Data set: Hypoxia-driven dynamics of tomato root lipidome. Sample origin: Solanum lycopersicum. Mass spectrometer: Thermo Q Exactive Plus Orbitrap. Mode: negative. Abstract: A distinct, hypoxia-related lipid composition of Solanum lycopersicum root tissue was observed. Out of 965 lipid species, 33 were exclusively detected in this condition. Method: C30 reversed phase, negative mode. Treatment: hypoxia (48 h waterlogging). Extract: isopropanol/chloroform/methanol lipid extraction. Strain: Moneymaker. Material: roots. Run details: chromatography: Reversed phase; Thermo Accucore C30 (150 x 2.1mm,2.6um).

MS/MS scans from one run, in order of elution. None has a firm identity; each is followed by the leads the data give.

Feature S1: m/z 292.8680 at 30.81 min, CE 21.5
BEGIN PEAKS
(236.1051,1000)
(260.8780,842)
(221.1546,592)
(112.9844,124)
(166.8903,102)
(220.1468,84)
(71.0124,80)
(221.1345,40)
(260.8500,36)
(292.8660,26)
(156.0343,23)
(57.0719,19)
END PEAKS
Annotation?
Reads as inorganic or metal-containing ion. This scan alone may not settle the call. (p = 0.78) The spectrum may be mixed.

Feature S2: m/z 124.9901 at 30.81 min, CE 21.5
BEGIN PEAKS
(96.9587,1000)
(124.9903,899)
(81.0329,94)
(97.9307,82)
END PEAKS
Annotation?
Reads as inorganic or metal-containing ion. This scan alone may not settle the call. (p = 0.78)

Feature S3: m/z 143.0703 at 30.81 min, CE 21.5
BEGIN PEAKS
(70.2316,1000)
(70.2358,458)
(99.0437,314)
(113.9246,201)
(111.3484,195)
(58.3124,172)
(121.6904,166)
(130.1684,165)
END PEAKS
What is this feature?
Reads as inorganic or metal-containing ion. This scan alone may not settle the call. (p = 0.78) The spectrum may be mixed.

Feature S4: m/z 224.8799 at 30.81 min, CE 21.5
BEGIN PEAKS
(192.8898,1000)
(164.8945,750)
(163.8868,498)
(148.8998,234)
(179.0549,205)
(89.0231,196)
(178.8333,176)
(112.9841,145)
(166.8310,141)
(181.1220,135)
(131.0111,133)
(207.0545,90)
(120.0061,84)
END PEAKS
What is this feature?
Reads as inorganic or metal-containing ion. (p = 0.80) The spectrum may be mixed.

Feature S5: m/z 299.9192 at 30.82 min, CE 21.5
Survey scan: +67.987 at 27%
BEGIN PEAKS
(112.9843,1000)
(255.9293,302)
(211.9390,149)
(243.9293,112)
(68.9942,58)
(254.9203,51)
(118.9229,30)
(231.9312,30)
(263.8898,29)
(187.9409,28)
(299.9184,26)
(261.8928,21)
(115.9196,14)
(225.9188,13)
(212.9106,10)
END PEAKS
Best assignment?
Reads as inorganic or metal-containing ion. (p = 0.80)

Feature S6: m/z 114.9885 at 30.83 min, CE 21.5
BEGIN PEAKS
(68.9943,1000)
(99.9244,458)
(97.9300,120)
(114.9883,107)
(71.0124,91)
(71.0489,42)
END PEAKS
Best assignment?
Reads as inorganic or metal-containing ion. This scan alone may not settle the call. (p = 0.78) The spectrum may be mixed.

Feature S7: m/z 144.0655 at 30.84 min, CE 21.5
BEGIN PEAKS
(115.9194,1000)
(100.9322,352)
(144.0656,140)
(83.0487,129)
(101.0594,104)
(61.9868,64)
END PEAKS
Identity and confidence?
Reads as inorganic or metal-containing ion. (p = 0.80)

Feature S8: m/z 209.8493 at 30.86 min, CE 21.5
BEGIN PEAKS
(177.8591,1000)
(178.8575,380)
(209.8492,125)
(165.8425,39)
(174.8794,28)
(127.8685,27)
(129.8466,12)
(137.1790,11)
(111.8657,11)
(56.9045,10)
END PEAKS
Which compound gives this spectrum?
Reads as inorganic or metal-containing ion. (p = 0.80)

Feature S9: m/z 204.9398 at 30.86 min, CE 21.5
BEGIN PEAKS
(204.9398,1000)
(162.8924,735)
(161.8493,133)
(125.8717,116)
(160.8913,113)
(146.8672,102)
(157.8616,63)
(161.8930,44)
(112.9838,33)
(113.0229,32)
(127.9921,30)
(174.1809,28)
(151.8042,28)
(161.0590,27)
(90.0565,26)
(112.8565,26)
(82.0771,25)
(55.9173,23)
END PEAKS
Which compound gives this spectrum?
Reads as inorganic or metal-containing ion. (p = 0.80)

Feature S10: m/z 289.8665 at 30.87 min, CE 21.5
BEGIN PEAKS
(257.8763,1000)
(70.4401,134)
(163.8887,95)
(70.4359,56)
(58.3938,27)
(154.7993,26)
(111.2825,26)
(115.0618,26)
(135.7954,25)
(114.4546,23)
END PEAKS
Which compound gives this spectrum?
Reads as inorganic or metal-containing ion. This scan alone may not settle the call. (p = 0.78)

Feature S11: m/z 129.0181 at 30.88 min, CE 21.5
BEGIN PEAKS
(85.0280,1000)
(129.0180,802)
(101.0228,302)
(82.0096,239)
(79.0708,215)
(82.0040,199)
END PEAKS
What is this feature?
Mass differences fit CO to 101.0228, CO2 to 85.0280. The spectrum may be mixed.

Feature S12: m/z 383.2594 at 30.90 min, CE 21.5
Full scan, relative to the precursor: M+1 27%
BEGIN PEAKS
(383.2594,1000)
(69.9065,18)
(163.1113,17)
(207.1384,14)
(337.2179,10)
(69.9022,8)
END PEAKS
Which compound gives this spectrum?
C25H35O3-; most likely C25H36O3 as [M-H]-. No structure assigned.

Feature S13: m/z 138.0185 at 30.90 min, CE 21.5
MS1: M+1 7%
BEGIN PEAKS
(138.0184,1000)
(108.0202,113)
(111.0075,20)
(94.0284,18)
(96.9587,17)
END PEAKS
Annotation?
Reads as inorganic or metal-containing ion. This scan alone may not settle the call. (p = 0.78)

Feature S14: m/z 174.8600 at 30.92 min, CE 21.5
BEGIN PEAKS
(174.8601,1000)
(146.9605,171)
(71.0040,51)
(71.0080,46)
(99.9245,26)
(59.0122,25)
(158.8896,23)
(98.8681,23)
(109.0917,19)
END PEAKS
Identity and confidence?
Reads as inorganic or metal-containing ion. (p = 0.80)

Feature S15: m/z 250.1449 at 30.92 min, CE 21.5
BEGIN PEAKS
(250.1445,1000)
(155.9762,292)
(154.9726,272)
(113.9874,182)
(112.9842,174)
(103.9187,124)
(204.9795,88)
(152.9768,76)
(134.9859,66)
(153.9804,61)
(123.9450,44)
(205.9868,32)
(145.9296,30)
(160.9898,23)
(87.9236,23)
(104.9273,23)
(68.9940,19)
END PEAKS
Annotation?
Reads as inorganic or metal-containing ion. (p = 0.80) The spectrum may be mixed.
